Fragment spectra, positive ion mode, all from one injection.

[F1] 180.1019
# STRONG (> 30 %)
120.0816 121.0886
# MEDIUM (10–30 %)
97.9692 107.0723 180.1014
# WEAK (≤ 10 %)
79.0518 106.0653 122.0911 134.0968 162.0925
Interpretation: Ion C10H14NO2+, likely [M+H]+ of C10H13NO2; structure open. Likely class: Pyridines and derivatives. Eluted at 4.4 min.
Peak assignments: 106.0653 C7H8N+ (loss of C3H6O2) | 107.0723 C7H9N+• | 120.0816 C8H10N+ (loss of C2H4O2) | 121.0886 C8H11N+• | 134.0968 C9H12N+ (loss of CH2O2) | 180.1014 precursor

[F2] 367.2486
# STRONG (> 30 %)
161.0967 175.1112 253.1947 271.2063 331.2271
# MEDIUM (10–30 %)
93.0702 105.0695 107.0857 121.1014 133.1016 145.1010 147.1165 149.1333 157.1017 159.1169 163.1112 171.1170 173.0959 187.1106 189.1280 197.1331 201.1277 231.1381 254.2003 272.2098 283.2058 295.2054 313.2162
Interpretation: Tentatively Cortolone, CC12CCC(O)CC1CCC1C2C(=O)CC2(C)C1CCC2(O)C(O)CO (C21H34O5, [M+H]+). Likely class: Steroids and steroid derivatives. Eluted at 4.5 min.
Peak assignments: 93.0702 C7H9+ | 105.0695 C8H9+ | 107.0857 C8H11+ | 121.1014 C9H13+ | 133.1016 C10H13+ | 145.1010 C11H13+ | 147.1165 C11H15+ | 149.1333 C11H17+ | 157.1017 C12H13+ | 159.1169 C12H15+ | 161.0967 C11H13O+ | 163.1112 C11H15O+ | 171.1170 C13H15+ (loss of C8H20O5) | 173.0959 C12H13O+ (loss of C9H22O4) | 175.1112 C12H15O+ (loss of C9H20O4) | 189.1280 C13H17O+ (loss of C8H18O4) | 197.1331 C15H17+ (loss of C6H18O5) | 201.1277 C14H17O+ (loss of C7H18O4) | 253.1947 C19H25+ (loss of C2H10O5) | 271.2063 C19H27O+ (loss of C2H8O4) | 283.2058 C20H27O+ (loss of CH8O4) | 295.2054 C21H27O+ (loss of H8O4) | 313.2162 C21H29O2+ (loss of 3 H2O) | 331.2271 C21H31O3+ (loss of 2 H2O)
Possible structures for C21H34O5 [M+H]+ (probability): 0.55 Cortolone, CC12CCC(O)CC1CCC1C2C(=O)CC2(C)C1CCC2(O)C(O)CO | 0.45 something else

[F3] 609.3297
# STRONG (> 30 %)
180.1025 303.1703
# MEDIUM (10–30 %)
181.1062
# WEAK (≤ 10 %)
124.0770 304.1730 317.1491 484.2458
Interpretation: Ion C33H45N4O7+, likely [M+H]+ of C33H44N4O7; structure open. Likely class: Tetrapyrroles and derivatives. Eluted at 4.6 min.
Peak assignments: 180.1025 C10H14NO2+ | 303.1703 C17H23N2O3+ | 317.1491 C17H21N2O4+
Possible structures for C33H44N4O7 [M+H]+ (probability): 0.30 CCC1=C(C)C(Cc2[nH]c(Cc3[nH]c(CC4NC(=O)C(C)=C4CCO)c(C)c3CCC(=O)O)c(CCC(=O)O)c2C)NC1=O | 0.04 CC=C1C(=O)NC(Cc2[nH]c(Cc3[nH]c(=CC4NC(=O)C(C)C4CC)c(=CO)c3CCC(=O)O)c(CCC(=O)O)c2C)C1C | 0.04 CCC1C(=O)NC(Cc2[nH]c(Cc3[nH]c(C=C4NC(=O)C(C)C4CC)c(C)c3CCC(=O)O)c(CCC(=O)O)c2C)C1=CO | 0.62 something else

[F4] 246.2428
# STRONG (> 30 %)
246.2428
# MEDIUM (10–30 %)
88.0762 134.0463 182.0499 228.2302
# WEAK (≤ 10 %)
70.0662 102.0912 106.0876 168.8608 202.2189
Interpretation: Ion formula C14H32NO2+; adduct and structure open. A better scan would help confirm this. Eluted at 4.7 min.

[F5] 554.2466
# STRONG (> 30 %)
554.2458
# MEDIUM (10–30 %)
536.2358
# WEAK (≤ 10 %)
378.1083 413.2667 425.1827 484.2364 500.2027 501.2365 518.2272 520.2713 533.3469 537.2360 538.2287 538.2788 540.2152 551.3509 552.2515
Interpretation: Precursor loses H2O to 536.2358. Candidate ion formulas, none certain: C27H37N3NaO8+ (score 0.17, explains 54%). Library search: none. Eluted at 4.7 min.

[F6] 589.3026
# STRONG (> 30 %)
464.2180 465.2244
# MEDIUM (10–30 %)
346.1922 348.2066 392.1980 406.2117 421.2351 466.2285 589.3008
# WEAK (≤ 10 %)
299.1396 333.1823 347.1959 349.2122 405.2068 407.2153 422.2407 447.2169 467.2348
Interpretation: Ion C33H41N4O6+, likely [M+H]+ of C33H40N4O6; structure open. Likely class: Tetrapyrroles and derivatives. Eluted at 4.8 min.
Peak assignments: 299.1396 C17H19N2O3+ | 346.1922 C22H24N3O+ | 348.2066 C22H26N3O+ | 392.1980 C23H26N3O3+ (loss of C10H15NO3) | 405.2068 C26H29O4+ (loss of C7H12N4O2) | 406.2117 C24H28N3O3+ (loss of C9H13NO3) | 421.2351 C25H31N3O3+• | 447.2169 C28H31O5+ (loss of C5H10N4O) | 464.2180 C26H30N3O5+ (loss of C7H11NO) | 465.2244 C26H31N3O5+• | 589.3008 precursor
Possible structures for C33H40N4O6 [M+H]+ (probability): 0.13 CC=C1C(=CC2=NC(=Cc3[nH]c(CC4NC(=O)C(CC)=C4C)c(C)c3CCC(=O)O)C(CCC(=O)O)=C2C)NC(=O)C1C (in silico) | 0.87 something else

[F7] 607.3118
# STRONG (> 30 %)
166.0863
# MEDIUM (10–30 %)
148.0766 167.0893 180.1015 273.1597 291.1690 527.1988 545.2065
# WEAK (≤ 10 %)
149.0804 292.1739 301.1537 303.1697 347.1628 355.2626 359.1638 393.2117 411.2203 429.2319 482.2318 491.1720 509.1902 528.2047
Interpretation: Ion formula probably C33H43N4O7+. Likely class: Tetrapyrroles and derivatives. Eluted at 4.9 min.
Peak assignments: 148.0766 C9H10NO+ | 166.0863 C9H12NO2+ | 180.1015 C10H14NO2+ | 273.1597 C16H21N2O2+ | 303.1697 C17H23N2O3+ | 355.2626 C24H35O2+ | 359.1638 C24H23O3+ | 429.2319 C31H29N2+ (loss of C2H14N2O7) | 482.2318 C31H32NO4+ (loss of C2H11N3O3)

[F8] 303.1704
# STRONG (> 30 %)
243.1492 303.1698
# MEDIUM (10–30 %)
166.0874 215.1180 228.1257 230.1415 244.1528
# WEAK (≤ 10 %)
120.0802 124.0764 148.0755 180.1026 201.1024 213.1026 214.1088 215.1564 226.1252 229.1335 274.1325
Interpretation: Tentatively CCC1=C(C)C(=O)NC1=Cc1[nH]c(C)c(CCC(=O)O)c1C or a related isomer (C17H22N2O3, [M+H]+). Likely class: Tetrapyrroles and derivatives. Eluted at 5.0 min.
Peak assignments: 120.0802 C8H10N+ (loss of C9H13NO3) | 124.0764 C7H10NO+ (loss of C10H13NO2) | 148.0755 C9H10NO+ (loss of C8H13NO2) | 180.1026 C10H14NO2+ (loss of C7H9NO) | 201.1024 C12H13N2O+ (loss of C5H10O2) | 213.1026 C13H13N2O+ (loss of C4H10O2) | 215.1180 C13H15N2O+ (loss of C4H8O2) | 228.1257 C14H16N2O+• | 229.1335 C14H17N2O+ (loss of C3H6O2) | 230.1415 C14H18N2O+• | 243.1492 C15H19N2O+ (loss of C2H4O2) | 303.1698 precursor
Possible structures for C17H22N2O3 [M+H]+ (probability): 0.20 CCC1=C(C)C(=O)NC1=Cc1[nH]c(C)c(CCC(=O)O)c1C | 0.04 CCC1=C(CC)C(=Cc2[nH]cc(CCC(=O)O)c2C)NC1=O | 0.03 CCC1=C(C)C(=O)NC1=Cc1cc(C)c(CCCC(=O)O)[nH]1 | 0.73 something else

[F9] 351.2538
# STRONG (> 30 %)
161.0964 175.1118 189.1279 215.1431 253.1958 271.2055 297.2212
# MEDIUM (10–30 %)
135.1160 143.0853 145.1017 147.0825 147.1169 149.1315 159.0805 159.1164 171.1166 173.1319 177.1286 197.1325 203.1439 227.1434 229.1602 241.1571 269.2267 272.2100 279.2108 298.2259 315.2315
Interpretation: Tentatively Pregnanetriolone, CC(O)C1(O)CCC2C3CCC4CC(O)CCC4(C)C3C(=O)CC21C (C21H34O4, [M+H]+). Likely class: Steroids and steroid derivatives. Eluted at 5.0 min.
Peak assignments: 135.1160 C10H15+ | 143.0853 C11H11+ | 145.1017 C11H13+ | 147.1169 C11H15+ | 159.0805 C11H11O+ (loss of C10H24O3) | 159.1164 C12H15+ (loss of C9H20O4) | 161.0964 C11H13O+ (loss of C10H22O3) | 171.1166 C13H15+ (loss of C8H20O4) | 173.1319 C13H17+ (loss of C8H18O4) | 175.1118 C12H15O+ (loss of C9H20O3) | 189.1279 C13H17O+ (loss of C8H18O3) | 203.1439 C14H19O+ (loss of C7H16O3) | 253.1958 C19H25+ (loss of C2H10O4) | 269.2267 C20H29+ (loss of CH6O4) | 271.2055 C19H27O+ (loss of C2H8O3) | 279.2108 C21H27+ (loss of H8O4) | 297.2212 C21H29O+ (loss of 3 H2O) | 315.2315 C21H31O2+ (loss of 2 H2O)
Possible structures for C21H34O4 [M+H]+ (probability): 0.52 Pregnanetriolone, CC(O)C1(O)CCC2C3CCC4CC(O)CCC4(C)C3C(=O)CC21C | 0.11 CC(O)C1C(O)CC2C3CCC4CC(O)CCC4(C)C3C(=O)CC21C | 0.04 CC(O)C1CCC2C3CCC4CC(O)CC(O)C4(C)C3C(=O)CC12C | 0.33 something else

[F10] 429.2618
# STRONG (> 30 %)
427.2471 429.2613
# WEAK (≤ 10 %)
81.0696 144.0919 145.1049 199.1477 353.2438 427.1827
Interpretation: Ion formula C24H38NaO5+; adduct and structure open. Eluted at 5.1 min.

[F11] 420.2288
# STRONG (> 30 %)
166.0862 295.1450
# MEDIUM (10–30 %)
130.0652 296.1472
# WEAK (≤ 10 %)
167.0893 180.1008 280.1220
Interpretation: Ion formula probably C25H30N3O3+. Eluted at 5.2 min.
Peak assignments: 130.0652 C9H8N+ | 166.0862 C9H12NO2+ | 295.1450 C18H19N2O2+ (loss of C7H11NO)

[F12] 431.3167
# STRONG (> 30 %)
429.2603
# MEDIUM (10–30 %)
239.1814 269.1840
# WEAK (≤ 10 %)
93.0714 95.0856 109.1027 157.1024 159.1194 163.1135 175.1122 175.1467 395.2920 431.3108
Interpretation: Ion formula C27H43O4+; adduct and structure open. A better scan would help confirm this. Much of the strong signal is not assigned to this ion. Eluted at 5.3 min.

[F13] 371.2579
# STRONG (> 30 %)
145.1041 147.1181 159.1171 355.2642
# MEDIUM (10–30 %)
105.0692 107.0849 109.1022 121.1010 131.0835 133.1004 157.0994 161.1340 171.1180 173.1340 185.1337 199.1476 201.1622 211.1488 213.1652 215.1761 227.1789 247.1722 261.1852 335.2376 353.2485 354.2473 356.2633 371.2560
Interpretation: Ion formula C24H35O3+; adduct and structure open. A better scan would help confirm this. Eluted at 5.6 min.

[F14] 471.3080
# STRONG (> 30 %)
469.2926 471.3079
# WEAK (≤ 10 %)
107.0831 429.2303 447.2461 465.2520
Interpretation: Ion formula probably C27H44NaO5+. Eluted at 5.7 min.

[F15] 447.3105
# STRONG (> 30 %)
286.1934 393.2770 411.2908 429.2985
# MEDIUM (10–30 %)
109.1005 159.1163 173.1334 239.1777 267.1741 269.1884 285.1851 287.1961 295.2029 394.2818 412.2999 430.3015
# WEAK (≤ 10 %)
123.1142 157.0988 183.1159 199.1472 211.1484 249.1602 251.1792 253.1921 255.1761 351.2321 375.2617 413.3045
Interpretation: Ion formula C27H43O5+; adduct and structure open. Eluted at 5.7 min.

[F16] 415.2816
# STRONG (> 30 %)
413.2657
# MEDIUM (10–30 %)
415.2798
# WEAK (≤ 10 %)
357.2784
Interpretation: Ion formula C24H40NaO4+; adduct and structure open. Eluted at 5.8 min.

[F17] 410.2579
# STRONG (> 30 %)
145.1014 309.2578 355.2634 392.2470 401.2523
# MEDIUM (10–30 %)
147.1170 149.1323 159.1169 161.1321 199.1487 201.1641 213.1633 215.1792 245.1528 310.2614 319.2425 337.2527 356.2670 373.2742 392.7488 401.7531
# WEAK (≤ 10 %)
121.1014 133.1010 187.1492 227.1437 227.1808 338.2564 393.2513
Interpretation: Precursor loses H2O to 392.2470. By mass alone: 161.1321 C12H17+, 159.1169 C12H15+, 149.1323 C11H17+, 147.1170 C11H15+, 145.1014 C11H13+, 133.1010 C10H13+, 121.1014 C9H13+. Formula: undetermined. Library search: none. Eluted at 5.8 min.

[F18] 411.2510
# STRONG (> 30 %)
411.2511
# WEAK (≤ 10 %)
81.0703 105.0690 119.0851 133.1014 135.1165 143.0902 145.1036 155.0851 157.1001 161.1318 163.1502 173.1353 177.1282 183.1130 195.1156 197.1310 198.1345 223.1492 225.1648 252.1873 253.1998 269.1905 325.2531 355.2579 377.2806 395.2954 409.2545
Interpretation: Ion formula probably C24H36NaO4+. Eluted at 5.9 min.

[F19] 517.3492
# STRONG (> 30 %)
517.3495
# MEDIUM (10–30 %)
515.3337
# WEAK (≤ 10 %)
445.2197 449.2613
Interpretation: Ion formula probably C29H50NaO6+. Eluted at 6.1 min.

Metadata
Organism: Acinonyx jubatus
MS platform: maXis
Extract: 50% methanol
Treatment: diet transition phase 2
Method: C18 UHPLC, maXis Q-TOF, positive mode
Material: feces
Dataset: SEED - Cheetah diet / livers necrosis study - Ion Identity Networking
Tags: cheetah, liver, diet, food, fecal
Repository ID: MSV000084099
